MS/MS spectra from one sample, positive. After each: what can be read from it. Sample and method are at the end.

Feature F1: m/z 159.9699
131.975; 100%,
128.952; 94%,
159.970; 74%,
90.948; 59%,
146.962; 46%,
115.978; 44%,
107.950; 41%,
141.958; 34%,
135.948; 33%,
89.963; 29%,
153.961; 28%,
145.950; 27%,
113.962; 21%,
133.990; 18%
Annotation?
Likely inorganic or metal-containing ion. Retention time: 14.9 min.

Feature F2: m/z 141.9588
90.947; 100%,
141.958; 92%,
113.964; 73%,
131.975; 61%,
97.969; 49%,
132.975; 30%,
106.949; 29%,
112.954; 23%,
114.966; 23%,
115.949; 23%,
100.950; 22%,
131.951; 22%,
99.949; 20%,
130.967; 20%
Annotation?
Likely inorganic or metal-containing ion. Retention time: 14.9 min.

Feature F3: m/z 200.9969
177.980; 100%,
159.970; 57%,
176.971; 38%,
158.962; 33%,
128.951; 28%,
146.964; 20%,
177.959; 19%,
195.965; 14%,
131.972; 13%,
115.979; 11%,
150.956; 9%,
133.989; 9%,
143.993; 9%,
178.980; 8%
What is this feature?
Likely inorganic or metal-containing ion. Retention time: 14.9 min.

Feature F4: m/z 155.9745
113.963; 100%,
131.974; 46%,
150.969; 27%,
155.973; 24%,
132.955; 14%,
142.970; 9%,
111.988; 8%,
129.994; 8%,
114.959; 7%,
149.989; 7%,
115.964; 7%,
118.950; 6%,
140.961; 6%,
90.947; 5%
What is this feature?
Reads as iron adduct ion (FeC4H6NO2+). Retention time: 14.9 min.

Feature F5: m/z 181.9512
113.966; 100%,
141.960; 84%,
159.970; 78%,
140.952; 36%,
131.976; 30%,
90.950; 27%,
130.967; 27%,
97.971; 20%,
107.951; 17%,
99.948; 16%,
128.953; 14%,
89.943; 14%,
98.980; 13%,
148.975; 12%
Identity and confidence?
Likely inorganic or metal-containing ion. A better scan would help confirm this. Retention time: 15.0 min.

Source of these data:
Sample origin: Citrus medica
Instrument: maXis 4G
Run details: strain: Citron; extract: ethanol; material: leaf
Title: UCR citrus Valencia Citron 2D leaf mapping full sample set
